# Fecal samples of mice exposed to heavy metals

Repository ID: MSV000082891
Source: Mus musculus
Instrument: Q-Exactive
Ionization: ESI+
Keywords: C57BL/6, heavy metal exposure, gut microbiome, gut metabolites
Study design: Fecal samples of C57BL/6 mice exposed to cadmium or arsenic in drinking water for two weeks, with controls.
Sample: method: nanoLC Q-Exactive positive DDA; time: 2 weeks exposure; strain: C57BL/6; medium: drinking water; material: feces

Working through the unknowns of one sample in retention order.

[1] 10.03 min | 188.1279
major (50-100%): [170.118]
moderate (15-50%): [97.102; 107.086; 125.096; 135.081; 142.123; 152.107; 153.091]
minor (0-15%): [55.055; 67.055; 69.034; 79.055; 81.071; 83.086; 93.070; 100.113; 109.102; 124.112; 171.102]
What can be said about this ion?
Tentatively 9-amino-9-oxononanoic acid, NC(=O)CCCCCCCC(=O)O (C9H17NO3, [M+H]+). Confidence 0.53.
Peaks: 67.055 C5H7+; 79.055 C6H7+; 83.086 C6H11+; 93.070 C7H9+ (loss of C2H9NO3); 97.102 C7H13+ (loss of C2H5NO3); 107.086 C8H11+ (loss of CH7NO3); 109.102 C8H13+ (loss of CH5NO3); 124.112 C8H14N+ (loss of CH2O2 + H2O); 125.096 C8H13O+ (loss of CH5NO2); 135.081 C9H11O+ (loss of 2 H2O + NH3); 142.123 C8H16NO+ (loss of CH2O2); 152.107 C9H14NO+ (loss of 2 H2O); 153.091 C9H13O2+ (loss of H2O + NH3); 170.118 C9H16NO2+ (loss of H2O)
Structure candidates for C9H17NO3 [M+H]+, most likely first: 0.53 9-amino-9-oxononanoic acid, NC(=O)CCCCCCCC(=O)O; 0.07 8-amino-7-oxononanoic acid, CC(N)C(=O)CCCCCC(=O)O; 0.05 8-amino-2-methyl-8-oxooctanoic acid, CC(CCCCCC(N)=O)C(=O)O; 0.35 none of these

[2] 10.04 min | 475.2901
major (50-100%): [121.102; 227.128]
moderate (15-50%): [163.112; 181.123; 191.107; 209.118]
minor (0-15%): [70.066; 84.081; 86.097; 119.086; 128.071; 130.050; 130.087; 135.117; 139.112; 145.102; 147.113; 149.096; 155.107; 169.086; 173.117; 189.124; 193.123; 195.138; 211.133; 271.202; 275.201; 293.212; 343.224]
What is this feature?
Tentative composition C24H43O9+. This ion alone may not settle the call. Confidence 0.59.
Peaks: 121.102 C9H13+; 135.117 C10H15+; 139.112 C9H15O+; 155.107 C9H15O2+; 163.112 C11H15O+; 181.123 C11H17O2+; 191.107 C12H15O2+; 209.118 C12H17O3+; 211.133 C12H19O3+; 227.128 C12H19O4+; 293.212 C18H29O3+

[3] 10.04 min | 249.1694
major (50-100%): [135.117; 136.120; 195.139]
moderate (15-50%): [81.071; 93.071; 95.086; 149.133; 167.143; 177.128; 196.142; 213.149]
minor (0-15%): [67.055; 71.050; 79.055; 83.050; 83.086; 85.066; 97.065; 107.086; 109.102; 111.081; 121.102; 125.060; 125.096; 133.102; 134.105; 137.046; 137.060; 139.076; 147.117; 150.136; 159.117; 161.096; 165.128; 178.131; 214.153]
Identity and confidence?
Likely formula C12H24O5 ([M+H]+, ion C12H25O5+). Confidence 0.81.
Peaks: 67.055 C5H7+; 71.050 C4H7O+; 79.055 C6H7+; 81.071 C6H9+; 83.050 C5H7O+; 85.066 C5H9O+; 93.071 C7H9+; 95.086 C7H11+; 97.065 C6H9O+; 107.086 C8H11+; 109.102 C8H13+; 121.102 C9H13+; 133.102 C10H13+; 135.117 C10H15+; 149.133 C11H17+; 159.117 C12H15+ (loss of H10O5); 161.096 C11H13O+ (loss of CH12O4); 167.143 C11H19O+ (loss of CH6O4); 177.128 C12H17O+ (loss of H8O4); 195.139 C12H19O2+ (loss of 3 H2O); 213.149 C12H21O3+ (loss of 2 H2O)

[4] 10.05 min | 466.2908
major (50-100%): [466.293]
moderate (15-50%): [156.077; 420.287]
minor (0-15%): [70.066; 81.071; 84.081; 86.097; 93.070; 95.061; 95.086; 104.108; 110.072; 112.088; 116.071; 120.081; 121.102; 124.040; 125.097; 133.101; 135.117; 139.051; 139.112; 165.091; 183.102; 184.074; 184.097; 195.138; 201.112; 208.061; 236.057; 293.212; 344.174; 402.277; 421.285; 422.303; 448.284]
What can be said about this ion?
Likely formula C24H39N3O6 ([M+H]+, ion C24H40N3O6+). Class: Carboxylic acids and derivatives. This scan alone may not settle the call. Confidence 0.73.
Peaks: 70.066 C4H8N+; 84.081 C5H10N+; 86.097 C5H12N+; 95.061 C5H7N2+; 95.086 C7H11+; 110.072 C5H8N3+; 112.088 C5H10N3+; 116.071 C5H10NO2+; 124.040 C6H6NO2+; 125.097 C8H13O+; 135.117 C10H15+; 139.051 C6H7N2O2+; 156.077 C6H10N3O2+; 165.091 C10H13O2+; 183.102 C10H15O3+; 184.097 C9H14NO3+; 195.138 C12H19O2+; 201.112 C10H17O4+; 293.212 C18H29O3+; 402.277 C23H36N3O3+ (loss of CH2O2 + H2O); 420.287 C23H38N3O4+ (loss of CH2O2); 422.303 C23H40N3O4+ (loss of CO2); 448.284 C24H38N3O5+ (loss of H2O); 466.293 C24H40N3O6+ (precursor)

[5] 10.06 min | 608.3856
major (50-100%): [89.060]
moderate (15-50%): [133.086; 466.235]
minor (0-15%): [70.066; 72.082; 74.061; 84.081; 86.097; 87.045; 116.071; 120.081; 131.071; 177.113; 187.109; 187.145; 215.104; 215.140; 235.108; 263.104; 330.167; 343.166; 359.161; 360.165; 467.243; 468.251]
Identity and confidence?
[M+NH4]+ of C26H54O14, probably HO-PEG13-OH, OCCOCCOCCOCCOCCOCCOCCOCCOCCOCCOCCOCCOCCO. Confidence 0.74.
Peaks: 87.045 C4H7O2+; 89.060 C4H9O2+ from *CCOCCO; 133.086 C6H13O3+ from *CCOCCOCCO; 177.113 C8H17O4+ from *CCOCCOCCOCCO
Structure candidates for C26H54O14 [M+NH4]+, most likely first: 0.74 HO-PEG13-OH, OCCOCCOCCOCCOCCOCCOCCOCCOCCOCCOCCOCCOCCO; 0.26 none of these

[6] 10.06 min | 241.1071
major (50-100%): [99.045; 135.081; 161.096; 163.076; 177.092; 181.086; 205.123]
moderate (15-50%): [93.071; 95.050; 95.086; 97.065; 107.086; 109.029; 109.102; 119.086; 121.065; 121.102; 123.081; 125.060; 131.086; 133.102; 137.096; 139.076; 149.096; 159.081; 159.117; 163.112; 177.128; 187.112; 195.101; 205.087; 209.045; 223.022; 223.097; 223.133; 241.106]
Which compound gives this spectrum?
Likely formula C12H16O5 ([M+H]+, ion C12H17O5+). Confidence 0.75.
Peaks: 93.071 C7H9+; 95.050 C6H7O+; 95.086 C7H11+; 97.065 C6H9O+; 99.045 C5H7O2+; 107.086 C8H11+; 109.029 C6H5O2+; 109.102 C8H13+; 119.086 C9H11+; 121.065 C8H9O+; 121.102 C9H13+; 123.081 C8H11O+; 125.060 C7H9O2+; 131.086 C10H11+; 133.102 C10H13+; 135.081 C9H11O+; 137.096 C9H13O+; 139.076 C8H11O2+; 149.096 C10H13O+ (loss of C2H4O4); 159.081 C11H11O+ (loss of CH6O4); 161.096 C11H13O+ (loss of CH4O4); 163.076 C10H11O2+ (loss of C2H6O3); 163.112 C11H15O+ (loss of CH2O4); 177.092 C11H13O2+ (loss of CH2O2 + H2O); 181.086 C10H13O3+ (loss of C2H4O2); 205.087 C12H13O3+ (loss of 2 H2O); 223.097 C12H15O4+ (loss of H2O); 241.106 C12H17O5+ (precursor)

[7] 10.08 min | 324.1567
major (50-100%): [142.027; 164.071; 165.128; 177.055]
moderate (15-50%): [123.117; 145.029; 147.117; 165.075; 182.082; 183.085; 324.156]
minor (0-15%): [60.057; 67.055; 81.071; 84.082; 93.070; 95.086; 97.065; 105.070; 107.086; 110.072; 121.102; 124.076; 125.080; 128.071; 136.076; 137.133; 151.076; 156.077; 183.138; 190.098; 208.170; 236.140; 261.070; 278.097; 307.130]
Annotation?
Ranked ion formulas (unconfirmed): C15H22N3O5+ (97% of fragment height). Top candidate: [M+H]+ of C15H21N3O5. Under C15H22N3O5+: peaks explained: 307.130 C15H19N2O5+, 236.140 C12H18N3O2+, 208.170 C13H22NO+, 190.098 C10H12N3O+, 183.138 C11H19O2+, 182.082 C9H12NO3+, 177.055 C10H9O3+, 165.128 C11H17O+, 164.071 C9H10NO2+, 156.077 C6H10N3O2+, 151.076 C9H11O2+, 147.117 C11H15+, 145.029 C9H5O2+, 137.133 C10H17+, 136.076 C8H10NO+, 128.071 C6H10NO2+, 124.076 C7H10NO+, 123.117 C9H15+, 121.102 C9H13+, 110.072 C5H8N3+, 107.086 C8H11+, 105.070 C8H9+, 97.065 C6H9O+, 95.086 C7H11+, 93.070 C7H9+, 84.082 C5H10N+, 81.071 C6H9+, 67.055 C5H7+. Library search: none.

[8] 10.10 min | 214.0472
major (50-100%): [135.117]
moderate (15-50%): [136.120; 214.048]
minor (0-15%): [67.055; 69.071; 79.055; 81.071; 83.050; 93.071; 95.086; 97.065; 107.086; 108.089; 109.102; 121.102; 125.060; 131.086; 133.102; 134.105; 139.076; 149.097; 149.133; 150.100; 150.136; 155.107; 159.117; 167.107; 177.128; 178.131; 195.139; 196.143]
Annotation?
Tentative composition C10H9NNaO3+. This ion alone may not settle the call. Some main peaks are unassigned, so the spectrum may be mixed.

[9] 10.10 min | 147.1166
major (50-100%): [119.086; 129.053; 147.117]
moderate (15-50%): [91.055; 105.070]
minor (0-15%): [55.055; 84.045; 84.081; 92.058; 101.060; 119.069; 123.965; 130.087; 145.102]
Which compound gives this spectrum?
Losses from the precursor: C2H4 to 119.086, C3H6 to 105.070, C4H8 to 91.055. Low-mass fragments fit 145.102 C11H13+, 119.086 C9H11+, 105.070 C8H9+, 91.055 C7H7+. No confident formula. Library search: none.

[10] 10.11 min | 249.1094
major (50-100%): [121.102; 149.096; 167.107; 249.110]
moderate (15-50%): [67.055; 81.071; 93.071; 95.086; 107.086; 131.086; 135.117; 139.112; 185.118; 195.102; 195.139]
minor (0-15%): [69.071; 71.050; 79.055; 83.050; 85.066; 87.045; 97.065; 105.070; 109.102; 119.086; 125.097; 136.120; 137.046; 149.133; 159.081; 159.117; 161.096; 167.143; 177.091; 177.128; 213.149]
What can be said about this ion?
[M+Na]+ of C12H18O4, probably 12-hydroxyjasmonic acid, O=C(O)CC1CCC(=O)C1CC=CCCO. This ion alone may not settle the call. Confidence 0.70.
Peaks: 67.055 C5H7+; 69.071 C5H9+; 71.050 C4H7O+ from *C=CCCO; 79.055 C6H7+; 81.071 C6H9+; 83.050 C5H7O+; 85.066 C5H9O+ from *CC=CCCO; 87.045 C4H7O2+; 93.071 C7H9+; 95.086 C7H11+; 97.065 C6H9O+; 105.070 C8H9+; 107.086 C8H11+; 109.102 C8H13+; 119.086 C9H11+; 121.102 C9H13+; 125.097 C8H13O+; 131.086 C10H11+; 135.117 C10H15+; 139.112 C9H15O+; 149.096 C10H13O+; 159.081 C11H11O+ (loss of CH7NaO3); 161.096 C11H13O+ (loss of CH5NaO3); 167.107 C10H15O2+ from *C1CCC(=O)C1CC=CCCO; 177.091 C11H13O2+ (loss of CH5NaO2); 185.118 C10H17O3+ (loss of C2HNaO); 195.102 C11H15O3+ from *CC=CCC1C(=O)CCC1CC(=O)O; 249.110 C12H18NaO4+ (precursor)

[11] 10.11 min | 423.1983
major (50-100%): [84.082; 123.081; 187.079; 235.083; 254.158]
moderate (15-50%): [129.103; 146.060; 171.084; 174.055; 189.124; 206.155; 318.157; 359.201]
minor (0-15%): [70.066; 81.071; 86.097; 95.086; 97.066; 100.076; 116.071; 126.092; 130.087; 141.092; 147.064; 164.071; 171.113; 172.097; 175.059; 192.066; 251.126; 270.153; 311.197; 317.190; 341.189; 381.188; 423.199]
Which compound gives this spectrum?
Likely formula C18H34N2O5S2 ([M+H]+, ion C18H35N2O5S2+). Class: Carboxylic acids and derivatives. Confidence 0.78.
Peaks: 70.066 C4H8N+; 81.071 C6H9+; 84.082 C5H10N+; 86.097 C5H12N+; 95.086 C7H11+; 97.066 C6H9O+; 100.076 C5H10NO+; 116.071 C5H10NO2+; 123.081 C8H11O+; 126.092 C7H12NO+; 129.103 C6H13N2O+; 130.087 C6H12NO2+; 141.092 C8H13O2+; 146.060 C9H8NO+; 164.071 C9H10NO2+; 171.084 C9H15OS+; 171.113 C8H15N2O2+; 172.097 C8H14NO3+; 174.055 C10H8NO2+; 187.079 C9H15O2S+; 189.124 C8H17N2O3+; 192.066 C10H10NO3+; 206.155 C13H20NO+; 235.083 C10H19O2S2+; 251.126 C10H23N2OS2+; 254.158 C14H24NOS+; 270.153 C14H24NO2S+; 311.197 C16H27N2O4+; 317.190 C15H29N2O3S+; 318.157 C15H28NO2S2+; 341.189 C17H29N2O3S+ (loss of CH6O2S); 359.201 C17H31N2O4S+ (loss of CH4OS); 381.188 C16H33N2O4S2+ (loss of C2H2O); 423.199 C18H35N2O5S2+ (precursor)

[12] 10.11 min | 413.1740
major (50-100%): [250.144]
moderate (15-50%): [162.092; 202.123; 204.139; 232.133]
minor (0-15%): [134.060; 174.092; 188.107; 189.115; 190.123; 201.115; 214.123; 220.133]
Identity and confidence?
Ranked ion formulas (unconfirmed): C19H29N2O6S+ (100% of fragment height). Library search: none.

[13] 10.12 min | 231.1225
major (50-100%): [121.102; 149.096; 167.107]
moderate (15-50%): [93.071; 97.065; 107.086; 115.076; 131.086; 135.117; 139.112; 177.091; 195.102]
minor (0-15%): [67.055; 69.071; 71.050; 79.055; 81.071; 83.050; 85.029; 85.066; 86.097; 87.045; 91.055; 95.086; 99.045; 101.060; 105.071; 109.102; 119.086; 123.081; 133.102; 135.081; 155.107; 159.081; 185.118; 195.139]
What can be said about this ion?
Losses from the precursor: 2 H2O to 195.102, CH2O2 to 185.118, 3 H2O to 177.091, CH2O2 + H2O to 167.107. Low-mass fragments fit 133.102 C10H13+, 131.086 C10H11+, 121.102 C9H13+, 119.086 C9H11+, 109.102 C8H13+, 107.086 C8H11+, 105.071 C8H9+, 101.060 C5H9O2+, 99.045 C5H7O2+, 97.065 C6H9O+, 95.086 C7H11+, 93.071 C7H9+, 91.055 C7H7+, 87.045 C4H7O2+, 86.097 C5H12N+, 85.066 C5H9O+, 85.029 C4H5O2+, 83.050 C5H7O+, 81.071 C6H9+, 79.055 C6H7+, 71.050 C4H7O+, 69.071 C5H9+, 67.055 C5H7+. No confident formula. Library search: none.

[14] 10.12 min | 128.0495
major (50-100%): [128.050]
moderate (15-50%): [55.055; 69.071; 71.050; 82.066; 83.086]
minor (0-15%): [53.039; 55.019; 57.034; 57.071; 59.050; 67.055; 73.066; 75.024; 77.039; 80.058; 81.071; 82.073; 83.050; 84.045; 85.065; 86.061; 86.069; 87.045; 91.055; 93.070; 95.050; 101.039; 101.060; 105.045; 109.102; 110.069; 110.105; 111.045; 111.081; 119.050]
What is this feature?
Tentative composition C9H6N+. This spectrum alone may not be enough to confirm it. Some main peaks are unassigned, so the spectrum may be mixed.

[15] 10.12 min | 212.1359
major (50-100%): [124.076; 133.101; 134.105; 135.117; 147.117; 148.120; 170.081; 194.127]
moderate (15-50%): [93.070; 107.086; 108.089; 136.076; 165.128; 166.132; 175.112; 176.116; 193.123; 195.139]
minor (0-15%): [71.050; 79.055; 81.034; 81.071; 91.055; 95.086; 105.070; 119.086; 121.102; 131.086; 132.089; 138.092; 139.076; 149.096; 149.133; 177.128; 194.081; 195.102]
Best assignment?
The ion is C12H19O3+. What was isolated is the M+1 isotope of that ion.

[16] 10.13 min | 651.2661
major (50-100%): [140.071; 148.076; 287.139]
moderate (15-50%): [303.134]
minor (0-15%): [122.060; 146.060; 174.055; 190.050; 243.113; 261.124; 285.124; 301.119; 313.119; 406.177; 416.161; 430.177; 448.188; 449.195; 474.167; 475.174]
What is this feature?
Likely formula C33H38N4O10 ([M+H]+, ion C33H39N4O10+). Confidence 0.81.
Peaks: 122.060 C7H8NO+; 140.071 C7H10NO2+; 148.076 C9H10NO+; 174.055 C10H8NO2+; 285.124 C16H17N2O3+; 287.139 C16H19N2O3+; 303.134 C16H19N2O4+; 313.119 C17H17N2O4+; 406.177 C23H24N3O4+; 448.188 C25H26N3O5+; 449.195 C22H29N2O8+; 474.167 C26H24N3O6+
